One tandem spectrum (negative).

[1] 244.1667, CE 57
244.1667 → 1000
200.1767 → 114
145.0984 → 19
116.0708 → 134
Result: [M-H]- of C11H23N3O3; a weak lead is Lysylvaline, CC(C)C(NC(=O)C(N)CCCCN)C(=O)O or something close to it. Likely class: Carboxylic acids and derivatives. Estimated probability 0.60. Retention time: 174 s.
Peak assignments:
- 244.1667 C11H22N3O3- precursor
- 200.1767 C10H22N3O- loss of CO2
- 145.0984 C6H13N2O2- loss of C5H9NO
- 116.0708 C5H10NO2-
Candidates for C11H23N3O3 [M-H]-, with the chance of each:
- Lysylvaline, CC(C)C(NC(=O)C(N)CCCCN)C(=O)O, p=0.60
- none of these, p=0.40

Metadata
Instrument: Thermo Q Exactive HF hybrid Orbitrap
Material: bacterial growth medium
Medium: Brain Heart Infusion
Run type: medium control
Dose: 20 µM
Run details: sample source: bacterial growth media; chromatography: HILIC; ACQUITY UPLC BEH Amide (150 x 2.1mm,1.7um)
Title: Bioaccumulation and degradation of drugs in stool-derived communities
